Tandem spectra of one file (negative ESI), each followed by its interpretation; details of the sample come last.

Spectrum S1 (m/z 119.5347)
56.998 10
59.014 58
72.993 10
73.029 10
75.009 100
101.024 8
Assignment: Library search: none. No formula scored well. Eluted at 151 s. Collision energy 35.

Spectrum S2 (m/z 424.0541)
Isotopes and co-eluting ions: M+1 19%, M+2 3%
96.960 100 HO4S-
113.024 4 C5H5O3-
Assignment: Tentative composition C14H18NO12S-. Eluted at 148 s. Collision energy 35.
Possible structures for C14H19NO12S [M-H]- (probability): Cc1ncc(COS(=O)(=O)O)c(CO)c1OC1OC(C(=O)O)C(O)C(O)C1O (in silico), p=7%; Cc1ncc(CO)c(COS(=O)(=O)O)c1OC1OC(C(=O)O)C(O)C(O)C1O (in silico), p=3%; Cc1ncc(COS(=O)(=O)O)c(COC2OC(C(=O)O)C(O)C(O)C2O)c1O (in silico), p=3%; none of these, p=87%

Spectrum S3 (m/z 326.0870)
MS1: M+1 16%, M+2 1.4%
57.034 6 C3H5O-
59.014 47 C2H3O2-
60.017 6
71.014 19 C3H3O2-
75.009 23 C2H3O3-
78.959 18
85.029 77 C4H5O2-
86.033 25
87.009 13 C3H3O3-
89.024 14 C3H5O3-
95.013 23 C5H3O2-
96.017 7
96.969 28
99.008 35 C4H3O3-
100.012 10
113.024 87 C5H5O3-
114.027 38
115.003 13 C4H3O4-
117.019 25 C4H5O4-
118.023 6
129.019 12 C5H5O4-
138.980 14
150.056 88 C8H8NO2-
151.059 100
165.032 35
207.042 11
241.011 17
309.073 7
Assignment: [M-H]- of C14H17NO8; probably Acetaminophen glucuronide, CC(=O)Nc1ccc(OC2OC(C(=O)O)C(O)C(O)C2O)cc1 or a near isomer. Eluted at 149 s. Collision energy 35.
Possible structures for C14H17NO8 [M-H]- (probability): Acetaminophen glucuronide, CC(=O)Nc1ccc(OC2OC(C(=O)O)C(O)C(O)C2O)cc1, p=74%; none of these, p=26%

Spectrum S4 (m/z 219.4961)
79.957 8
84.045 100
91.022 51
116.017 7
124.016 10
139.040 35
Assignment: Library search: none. No formula scored well. Eluted at 154 s. Collision energy 35.

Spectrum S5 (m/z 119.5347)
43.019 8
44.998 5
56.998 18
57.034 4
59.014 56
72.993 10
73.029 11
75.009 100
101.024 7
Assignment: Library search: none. No formula scored well. Eluted at 149 s. Collision energy 35.

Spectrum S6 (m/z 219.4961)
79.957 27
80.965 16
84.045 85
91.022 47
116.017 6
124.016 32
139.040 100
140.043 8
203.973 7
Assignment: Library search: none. No formula scored well. Eluted at 152 s. Collision energy 35.

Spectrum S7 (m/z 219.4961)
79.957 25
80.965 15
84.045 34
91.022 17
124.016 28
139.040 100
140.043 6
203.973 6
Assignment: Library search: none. No formula scored well. Eluted at 151 s. Collision energy 35.

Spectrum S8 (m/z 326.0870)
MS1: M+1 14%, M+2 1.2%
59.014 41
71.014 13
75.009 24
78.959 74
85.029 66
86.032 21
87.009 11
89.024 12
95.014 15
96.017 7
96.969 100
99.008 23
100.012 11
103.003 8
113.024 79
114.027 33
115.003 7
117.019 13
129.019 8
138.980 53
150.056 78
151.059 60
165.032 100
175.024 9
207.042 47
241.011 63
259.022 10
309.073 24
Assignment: The ion is C14H16NO8-. Some main peaks are unassigned, so the spectrum may be mixed. Eluted at 151 s. Collision energy 35.

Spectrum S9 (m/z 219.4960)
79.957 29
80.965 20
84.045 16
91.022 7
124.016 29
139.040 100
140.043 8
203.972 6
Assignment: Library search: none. No formula scored well. Eluted at 150 s. Collision energy 35.

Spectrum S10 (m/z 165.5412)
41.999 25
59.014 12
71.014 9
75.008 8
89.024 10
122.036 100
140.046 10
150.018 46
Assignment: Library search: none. No formula scored well. Eluted at 151 s. Collision energy 35.

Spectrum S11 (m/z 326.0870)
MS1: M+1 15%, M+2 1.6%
57.034 5 C3H5O-
59.014 57 C2H3O2-
60.017 7
71.014 17 C3H3O2-
72.017 6
72.993 6 C2HO3-
73.029 5 C3H5O2-
75.009 26 C2H3O3-
85.029 69 C4H5O2-
86.033 26
87.008 19 C3H3O3-
89.024 15 C3H5O3-
95.013 20 C5H3O2-
96.017 12
99.008 31 C4H3O3-
100.012 9
103.004 8 C3H3O4-
113.024 100 C5H5O3-
114.027 39
115.003 7 C4H3O4-
117.019 18 C4H5O4-
118.022 6
129.019 10 C5H5O4-
130.022 5
150.056 86 C8H8NO2-
151.059 99
152.061 4
175.025 7 C6H7O6-
Assignment: [M-H]- of C14H17NO8; probably Acetaminophen glucuronide, CC(=O)Nc1ccc(OC2OC(C(=O)O)C(O)C(O)C2O)cc1 or a near isomer. Eluted at 147 s. Collision energy 35.
Possible structures for C14H17NO8 [M-H]- (probability): Acetaminophen glucuronide, CC(=O)Nc1ccc(OC2OC(C(=O)O)C(O)C(O)C2O)cc1, p=76%; none of these, p=24%

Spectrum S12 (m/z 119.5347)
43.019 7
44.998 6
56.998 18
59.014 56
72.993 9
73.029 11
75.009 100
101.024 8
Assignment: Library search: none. No formula scored well. Eluted at 150 s. Collision energy 35.

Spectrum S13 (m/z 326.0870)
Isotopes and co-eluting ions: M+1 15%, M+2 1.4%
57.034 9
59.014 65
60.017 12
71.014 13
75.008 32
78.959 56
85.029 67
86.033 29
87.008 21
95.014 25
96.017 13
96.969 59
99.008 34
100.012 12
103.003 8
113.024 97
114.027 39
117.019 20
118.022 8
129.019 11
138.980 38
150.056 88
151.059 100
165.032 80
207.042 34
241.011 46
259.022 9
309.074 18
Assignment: The ion is C14H16NO8-. A better scan would help confirm this. Some main peaks are unassigned, so the spectrum may be mixed. Eluted at 150 s. Collision energy 35.

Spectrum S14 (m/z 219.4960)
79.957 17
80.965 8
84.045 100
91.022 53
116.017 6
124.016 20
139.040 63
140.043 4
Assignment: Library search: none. No formula scored well. Eluted at 153 s. Collision energy 35.

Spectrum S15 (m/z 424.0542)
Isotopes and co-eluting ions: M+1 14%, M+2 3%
96.960 100 HO4S-
Assignment: Tentative composition C14H18NO12S-. Eluted at 147 s. Collision energy 35.
Possible structures for C14H19NO12S [M-H]- (probability): Cc1ncc(COS(=O)(=O)O)c(CO)c1OC1OC(C(=O)O)C(O)C(O)C1O (in silico), p=7%; Cc1ncc(CO)c(COS(=O)(=O)O)c1OC1OC(C(=O)O)C(O)C(O)C1O (in silico), p=3%; Cc1ncc(COS(=O)(=O)O)c(COC2OC(C(=O)O)C(O)C(O)C2O)c1O (in silico), p=3%; none of these, p=87%

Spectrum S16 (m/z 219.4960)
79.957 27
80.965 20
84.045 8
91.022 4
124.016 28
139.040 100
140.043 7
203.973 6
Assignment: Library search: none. No formula scored well. Eluted at 149 s. Collision energy 35.

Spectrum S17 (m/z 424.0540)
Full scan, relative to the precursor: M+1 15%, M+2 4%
96.960 100 HO4S-
Assignment: Tentative composition C14H18NO12S-. Eluted at 149 s. Collision energy 35.
Possible structures for C14H19NO12S [M-H]- (probability): Cc1ncc(COS(=O)(=O)O)c(CO)c1OC1OC(C(=O)O)C(O)C(O)C1O (in silico), p=7%; Cc1ncc(CO)c(COS(=O)(=O)O)c1OC1OC(C(=O)O)C(O)C(O)C1O (in silico), p=3%; Cc1ncc(COS(=O)(=O)O)c(COC2OC(C(=O)O)C(O)C(O)C2O)c1O (in silico), p=3%; none of these, p=87%

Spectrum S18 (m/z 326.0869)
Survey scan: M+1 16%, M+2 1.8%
57.034 6 C3H5O-
59.014 65 C2H3O2-
60.017 9
71.014 19 C3H3O2-
75.009 26 C2H3O3-
78.959 5
85.029 76 C4H5O2-
86.033 28
87.008 17 C3H3O3-
89.024 14 C3H5O3-
90.027 5
95.014 23 C5H3O2-
96.017 10
96.969 12
99.008 27 C4H3O3-
100.012 11
103.003 11 C3H3O4-
113.024 94 C5H5O3-
114.027 38
115.003 7 C4H3O4-
117.019 16 C4H5O4-
118.023 7
129.019 16 C5H5O4-
138.980 10
150.056 94 C8H8NO2-
151.059 100
165.032 13
241.012 7
Assignment: [M-H]- of C14H17NO8; probably Acetaminophen glucuronide, CC(=O)Nc1ccc(OC2OC(C(=O)O)C(O)C(O)C2O)cc1 or a near isomer. Likely class: Organooxygen compounds. Eluted at 148 s. Collision energy 35.
Possible structures for C14H17NO8 [M-H]- (probability): Acetaminophen glucuronide, CC(=O)Nc1ccc(OC2OC(C(=O)O)C(O)C(O)C2O)cc1, p=75%; none of these, p=25%

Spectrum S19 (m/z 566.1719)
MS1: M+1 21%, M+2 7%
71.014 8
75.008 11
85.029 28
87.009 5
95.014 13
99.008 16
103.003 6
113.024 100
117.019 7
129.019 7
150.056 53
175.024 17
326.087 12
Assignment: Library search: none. Tentative formulas, best first: C22H32NO16- (score 0.29, explains 90%). Fragments with one fitting formula: 129.019 C5H5O4-, 117.019 C4H5O4-, 113.024 C5H5O3-, 103.003 C3H3O4-, 99.008 C4H3O3-, 95.014 C5H3O2-, 87.009 C3H3O3-, 85.029 C4H5O2-, 75.008 C2H3O3-, 71.014 C3H3O2-. Commonly read as 113.024 (hexuronic acid or hexose fragment), though other structures fit. Eluted at 147 s. Collision energy 35.

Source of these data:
Acquired on: Thermo Orbitrap Exploris 480
Run type: pooled QC
This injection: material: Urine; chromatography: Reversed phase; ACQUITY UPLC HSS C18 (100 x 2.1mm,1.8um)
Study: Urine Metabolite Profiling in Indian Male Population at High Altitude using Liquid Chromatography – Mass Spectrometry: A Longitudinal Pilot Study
